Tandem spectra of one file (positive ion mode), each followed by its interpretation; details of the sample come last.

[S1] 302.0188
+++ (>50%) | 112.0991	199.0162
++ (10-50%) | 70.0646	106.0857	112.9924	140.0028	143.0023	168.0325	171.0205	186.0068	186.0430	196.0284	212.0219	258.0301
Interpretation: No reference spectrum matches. No confident formula. Precursor loses CO2 to 258.0301. By mass alone: 70.0646 C4H8N+. Often a marker: 70.0646 (proline immonium); isomers are possible. Retention time: 2161 s.

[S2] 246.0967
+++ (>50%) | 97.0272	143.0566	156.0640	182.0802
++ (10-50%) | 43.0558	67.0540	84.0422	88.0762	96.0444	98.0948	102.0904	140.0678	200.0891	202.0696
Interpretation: Ion C10H16NO6+, likely [M+H]+ of C10H15NO6; structure open. Retention time: 2163 s.

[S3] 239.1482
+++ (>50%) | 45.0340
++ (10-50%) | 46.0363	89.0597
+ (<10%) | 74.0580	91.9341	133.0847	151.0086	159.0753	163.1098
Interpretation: Likely pentaethylene glycol, OCCOCCOCCOCCOCCO or a close isomer (C10H22O6, [M+H]+). Estimated probability 0.79. Retention time: 2164 s.
Fragment ions: 89.0597: C4H9O2+ (loss of C6H14O4); 45.0340: C2H5O+ (loss of C8H18O5)
Ranked candidates for C10H22O6 [M+H]+: pentaethylene glycol, OCCOCCOCCOCCOCCO 38%; something else 62%

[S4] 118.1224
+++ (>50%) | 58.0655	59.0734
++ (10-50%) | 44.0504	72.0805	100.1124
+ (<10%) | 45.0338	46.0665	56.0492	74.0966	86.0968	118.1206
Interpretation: Likely N,N-Diethylethanolamine, CCN(CC)CCO (C6H15NO, [M+H]+). Class: Organonitrogen compounds. Estimated probability 0.80. Retention time: 2165 s.
Fragment ions: 100.1124: C6H14N+ (loss of H2O); 86.0968: C5H12N+ (loss of CH4O); 74.0966: C4H12N+ (loss of C2H4O); 72.0805: C4H10N+ (loss of C2H6O); 58.0655: C3H8N+ (loss of C3H8O); 45.0338: C2H5O+ (loss of C4H11N); 44.0504: C2H6N+ (loss of C4H10O)
Ranked candidates for C6H15NO [M+H]+: N,N-Diethylethanolamine, CCN(CC)CCO 80%; something else 20%

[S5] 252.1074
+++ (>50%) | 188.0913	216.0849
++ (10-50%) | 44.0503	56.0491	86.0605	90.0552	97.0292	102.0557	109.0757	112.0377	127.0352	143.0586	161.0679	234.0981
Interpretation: Ion C9H18NO7+, likely [M+H]+ of C9H17NO7; structure open. Class: Carboxylic acids and derivatives. Estimated probability 0.95. Retention time: 2175 s.
Fragment ions: 234.0981: C9H16NO6+ (loss of H2O); 188.0913: C8H14NO4+ (loss of CH2O2 + H2O); 102.0557: C4H8NO2+ (loss of C5H10O5); 97.0292: C5H5O2+ (loss of C4H13NO5); 90.0552: C3H8NO2+ (loss of C6H10O5); 86.0605: C4H8NO+ (loss of C5H10O6); 56.0491: C3H6N+ (loss of C6H12O7); 44.0503: C2H6N+
Ranked candidates for C9H17NO7 [M+H]+: N-(1-Deoxy-1-fructosyl)alanine, CC(NCC1(O)OC(CO)C(O)C1O)C(=O)O 17%; N-(1-deoxy-fructopyranos-1-yl)-alanine betaine, CC(NCC1(O)OCC(O)C(O)C1O)C(=O)O 11%; CC(NCC(=O)C(O)C(O)C(O)CO)C(=O)O 6%; CC(NC(C=O)C(O)C(O)C(O)CO)C(=O)O 4%; CC(NC1(CO)OCC(O)C(O)C1O)C(=O)O 4%; something else 58%

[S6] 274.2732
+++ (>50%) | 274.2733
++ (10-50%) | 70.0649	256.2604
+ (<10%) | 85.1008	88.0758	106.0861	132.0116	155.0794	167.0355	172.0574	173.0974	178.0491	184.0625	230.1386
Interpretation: Ion C16H36NO2+, likely [M+H]+ of C16H35NO2; structure open. Retention time: 2179 s.

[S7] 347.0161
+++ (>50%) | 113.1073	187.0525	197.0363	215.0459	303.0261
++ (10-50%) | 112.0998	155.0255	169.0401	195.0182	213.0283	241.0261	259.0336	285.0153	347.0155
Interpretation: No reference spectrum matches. No confident formula. Precursor loses CO2 to 303.0261. By mass alone: 113.1073 C6H13N2+. Retention time: 2182 s.

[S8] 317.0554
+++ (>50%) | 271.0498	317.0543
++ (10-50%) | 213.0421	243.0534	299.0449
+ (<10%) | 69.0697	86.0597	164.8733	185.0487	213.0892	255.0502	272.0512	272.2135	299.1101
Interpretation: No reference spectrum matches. Tentative formulas, best first: C10H13N4O6S+ (67% of fragment height). Precursor loses H2O to 299.0449, CH2O2 to 271.0498. By mass alone: 69.0697 C5H9+. Retention time: 2183 s.

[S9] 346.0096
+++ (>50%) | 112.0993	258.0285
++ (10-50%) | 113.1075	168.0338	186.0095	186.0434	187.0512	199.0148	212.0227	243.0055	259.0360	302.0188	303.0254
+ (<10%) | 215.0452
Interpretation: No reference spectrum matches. No confident formula. Precursor loses CO2 to 302.0188. By mass alone: 113.1075 C6H13N2+. Retention time: 2184 s.

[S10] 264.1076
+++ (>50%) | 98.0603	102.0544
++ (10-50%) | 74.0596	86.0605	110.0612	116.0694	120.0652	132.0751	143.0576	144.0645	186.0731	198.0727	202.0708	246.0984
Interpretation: Best ion formula, uncertain: C10H18NO7+. Estimated probability 0.75. Retention time: 2189 s.
Fragment ions: 246.0984: C10H16NO6+ (loss of H2O); 202.0708: C8H12NO5+ (loss of C2H6O2); 144.0645: C6H10NO3+ (loss of C4H8O4); 120.0652: C4H10NO3+ (loss of C6H8O4); 102.0544: C4H8NO2+ (loss of C6H10O5); 98.0603: C5H8NO+ (loss of C5H10O6); 86.0605: C4H8NO+ (loss of C6H10O6); 74.0596: C3H8NO+ (loss of C7H10O6)

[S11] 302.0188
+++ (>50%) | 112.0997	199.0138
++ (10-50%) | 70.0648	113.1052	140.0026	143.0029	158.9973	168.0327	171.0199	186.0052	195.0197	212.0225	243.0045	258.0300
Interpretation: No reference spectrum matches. No confident formula. Precursor loses CO2 to 258.0300. By mass alone: 70.0648 C4H8N+. Often a marker: 70.0648 (proline immonium); isomers are possible. Retention time: 2193 s.

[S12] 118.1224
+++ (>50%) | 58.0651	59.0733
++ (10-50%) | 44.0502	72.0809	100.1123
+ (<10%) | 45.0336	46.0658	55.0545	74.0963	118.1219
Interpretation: Likely N,N-Diethylethanolamine, CCN(CC)CCO (C6H15NO, [M+H]+). Estimated probability 0.80. Retention time: 2204 s.
Fragment ions: 118.1219: precursor; 100.1123: C6H14N+ (loss of H2O); 74.0963: C4H12N+ (loss of C2H4O); 72.0809: C4H10N+ (loss of C2H6O); 58.0651: C3H8N+ (loss of C3H8O); 46.0658: C2H8N+ (loss of C4H8O); 45.0336: C2H5O+ (loss of C4H11N); 44.0502: C2H6N+ (loss of C4H10O)
Ranked candidates for C6H15NO [M+H]+: N,N-Diethylethanolamine, CCN(CC)CCO 80%; something else 20%

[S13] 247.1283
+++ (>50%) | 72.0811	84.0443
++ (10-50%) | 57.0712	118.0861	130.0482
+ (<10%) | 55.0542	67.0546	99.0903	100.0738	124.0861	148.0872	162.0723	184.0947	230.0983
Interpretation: Ion C10H19N2O5+, likely [M+H]+ of C10H18N2O5; structure open. This scan alone may not settle the call. Estimated probability 0.92. Retention time: 2206 s.
Fragment ions: 118.0861: C5H12NO2+ (loss of C5H7NO3); 84.0443: C4H6NO+ (loss of C6H13NO4); 72.0811: C4H10N+ (loss of C6H9NO5); 55.0542: C4H7+ (loss of C6H12N2O5)
Ranked candidates for C10H18N2O5 [M+H]+: gamma-glutamylvaline, CC(C)C(NC(=O)CCC(N)C(=O)O)C(=O)O 41%; 2-amino-5-[[(1S)-1-carboxybutyl]amino]-5-oxopentanoic acid, CCCC(NC(=O)CCC(N)C(=O)O)C(=O)O 7%; H-glu-val-oh, CC(C)C(NC(=O)C(N)CCC(=O)O)C(=O)O 4%; something else 48%

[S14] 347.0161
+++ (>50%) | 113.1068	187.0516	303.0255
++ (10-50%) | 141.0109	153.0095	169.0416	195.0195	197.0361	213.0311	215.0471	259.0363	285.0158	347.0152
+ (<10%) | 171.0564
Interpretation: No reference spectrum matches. No confident formula. Precursor loses CO2 to 303.0255. By mass alone: 113.1068 C6H13N2+. Retention time: 2220 s.

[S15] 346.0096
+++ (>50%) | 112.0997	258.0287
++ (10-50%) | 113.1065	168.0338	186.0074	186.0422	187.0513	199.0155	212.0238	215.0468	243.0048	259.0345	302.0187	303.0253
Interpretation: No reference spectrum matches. No confident formula. Precursor loses CO2 to 302.0187. By mass alone: 113.1065 C6H13N2+. Retention time: 2222 s.

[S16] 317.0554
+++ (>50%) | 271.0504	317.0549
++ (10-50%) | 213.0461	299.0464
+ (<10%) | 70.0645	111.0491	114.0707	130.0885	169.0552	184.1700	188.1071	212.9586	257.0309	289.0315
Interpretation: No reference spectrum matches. No confident formula. Precursor loses H2O to 299.0464, CH2O2 to 271.0504. Retention time: 2224 s.

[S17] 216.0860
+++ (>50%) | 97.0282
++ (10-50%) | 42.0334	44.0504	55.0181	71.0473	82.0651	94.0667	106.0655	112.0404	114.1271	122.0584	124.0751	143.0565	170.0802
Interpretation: Ion C9H14NO5+, likely [M+H]+ of C9H13NO5; structure open. Estimated probability 0.83. Retention time: 2226 s.
Fragment ions: 170.0802: C8H12NO3+ (loss of CH2O2); 124.0751: C7H10NO+ (loss of C2H4O4); 106.0655: C7H8N+ (loss of C2H6O5); 97.0282: C5H5O2+ (loss of C4H9NO3); 82.0651: C5H8N+ (loss of C4H6O5); 55.0181: C3H3O+ (loss of C6H11NO4); 44.0504: C2H6N+ (loss of C7H8O5); 42.0334: C2H4N+ (loss of C7H10O5)

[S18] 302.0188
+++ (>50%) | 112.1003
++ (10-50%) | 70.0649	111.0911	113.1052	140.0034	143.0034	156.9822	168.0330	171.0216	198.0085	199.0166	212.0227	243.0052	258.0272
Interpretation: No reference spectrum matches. No confident formula. By mass alone: 70.0649 C4H8N+. Often a marker: 70.0649 (proline immonium); isomers are possible. Retention time: 2229 s.

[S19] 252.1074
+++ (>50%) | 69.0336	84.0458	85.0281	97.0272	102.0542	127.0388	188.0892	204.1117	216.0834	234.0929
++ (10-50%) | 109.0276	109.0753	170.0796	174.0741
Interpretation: Best ion formula, uncertain: C9H18NO7+. Retention time: 2243 s.

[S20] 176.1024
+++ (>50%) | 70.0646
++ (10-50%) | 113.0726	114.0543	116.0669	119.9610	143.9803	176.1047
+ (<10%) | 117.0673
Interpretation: Likely Citrulline, NC(=O)NCCCC(N)C(=O)O (C6H13N3O3, [M+H]+). This scan alone may not settle the call. Estimated probability 0.89. Retention time: 2249 s.
Fragment ions: 176.1047: precursor; 114.0543: C5H8NO2+ (loss of CH6N2O); 70.0646: C4H8N+ (loss of C2H6N2O3)
Ranked candidates for C6H13N3O3 [M+H]+: Citrulline, NC(=O)NCCCC(N)C(=O)O 89%; something else 11%

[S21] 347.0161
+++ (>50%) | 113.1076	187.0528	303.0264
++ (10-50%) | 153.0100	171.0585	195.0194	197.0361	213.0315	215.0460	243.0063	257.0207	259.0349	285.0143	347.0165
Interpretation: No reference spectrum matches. Tentative formulas, best first: C9H14N2NaO7P2+ (89% of fragment height). Precursor loses CO2 to 303.0264. By mass alone: 113.1076 C6H13N2+. Retention time: 2253 s.

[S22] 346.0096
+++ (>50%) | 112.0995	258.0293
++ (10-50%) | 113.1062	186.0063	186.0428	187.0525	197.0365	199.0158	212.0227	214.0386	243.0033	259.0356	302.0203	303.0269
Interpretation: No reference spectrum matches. No confident formula. Precursor loses CO2 to 302.0203. Retention time: 2255 s.

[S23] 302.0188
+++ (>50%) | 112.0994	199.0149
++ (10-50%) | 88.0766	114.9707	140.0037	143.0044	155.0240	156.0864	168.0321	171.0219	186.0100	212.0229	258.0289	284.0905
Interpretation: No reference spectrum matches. No confident formula. Precursor loses CO2 to 258.0289. By mass alone: 88.0766 C4H10NO+. Retention time: 2262 s.

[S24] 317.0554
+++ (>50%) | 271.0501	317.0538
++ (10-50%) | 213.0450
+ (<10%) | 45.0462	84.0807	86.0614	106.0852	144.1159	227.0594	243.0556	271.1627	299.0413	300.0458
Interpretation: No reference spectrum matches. Tentative formulas, best first: C10H13N4O6S+ (64% of fragment height); C13H14N2NaO4S+ (64% of fragment height). Precursor loses CH2O2 to 271.0501. By mass alone: 84.0807 C5H10N+. Retention time: 2266 s.

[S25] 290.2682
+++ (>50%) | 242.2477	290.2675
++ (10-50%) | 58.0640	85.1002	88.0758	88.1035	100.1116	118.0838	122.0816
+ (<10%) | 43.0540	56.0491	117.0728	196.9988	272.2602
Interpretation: Ion C16H36NO3+, likely [M+H]+ of C16H35NO3; structure open. Estimated probability 0.71. Retention time: 2276 s.
Fragment ions: 290.2675: precursor; 242.2477: C15H32NO+ (loss of CH4O2); 122.0816: C4H12NO3+ (loss of C12H24); 100.1116: C6H14N+ (loss of C10H22O3); 88.0758: C4H10NO+; 85.1002: C6H13+; 56.0491: C3H6N+; 43.0540: C3H7+

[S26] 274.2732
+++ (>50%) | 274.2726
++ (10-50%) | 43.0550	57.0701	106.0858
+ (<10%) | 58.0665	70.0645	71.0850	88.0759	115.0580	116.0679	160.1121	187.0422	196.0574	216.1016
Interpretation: Ion C16H36NO2+, likely [M+H]+ of C16H35NO2; structure open. Estimated probability 0.79. Retention time: 2282 s.
Fragment ions: 274.2726: precursor; 106.0858: C4H12NO2+ (loss of C12H24); 88.0759: C4H10NO+ (loss of C12H26O); 71.0850: C5H11+; 70.0645: C4H8N+; 57.0701: C4H9+; 43.0550: C3H7+
Ranked candidates: Lauryldiethanolamine, CCCCCCCCCCCCN(CCO)CCO as [M+H]+ 26%; Palmitic acid, CCCCCCCCCCCCCCCC(=O)O as [M+NH4]+ 6%; Methyl pentadecanoate, CCCCCCCCCCCCCCC(=O)OC as [M+NH4]+ 5%; something else 63%

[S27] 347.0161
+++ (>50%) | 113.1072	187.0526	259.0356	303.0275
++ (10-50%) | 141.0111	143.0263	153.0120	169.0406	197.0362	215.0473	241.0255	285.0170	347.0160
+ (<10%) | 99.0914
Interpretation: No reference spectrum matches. No confident formula. Precursor loses CO2 to 303.0275. By mass alone: 113.1072 C6H13N2+, 99.0914 C5H11N2+. Retention time: 2287 s.

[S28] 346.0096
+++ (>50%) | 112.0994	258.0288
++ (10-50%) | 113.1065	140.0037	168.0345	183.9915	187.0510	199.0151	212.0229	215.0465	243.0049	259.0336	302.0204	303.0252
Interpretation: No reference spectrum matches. No confident formula. Precursor loses CO2 to 302.0204. By mass alone: 113.1065 C6H13N2+. Retention time: 2288 s.

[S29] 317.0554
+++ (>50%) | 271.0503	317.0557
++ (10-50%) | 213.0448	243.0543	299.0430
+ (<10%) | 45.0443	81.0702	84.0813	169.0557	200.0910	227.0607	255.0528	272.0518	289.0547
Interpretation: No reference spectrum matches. Tentative formulas, best first: C10H13N4O6S+ (80% of fragment height). Precursor loses CH2O2 to 271.0503, C2H2O3 to 243.0543. By mass alone: 84.0813 C5H10N+, 81.0702 C6H9+. Retention time: 2301 s.

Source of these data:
Sample origin: Homo sapiens
Acquired on: 6545 Q-TOF LC/MS
Sample: dose: 20 uL injection
Title: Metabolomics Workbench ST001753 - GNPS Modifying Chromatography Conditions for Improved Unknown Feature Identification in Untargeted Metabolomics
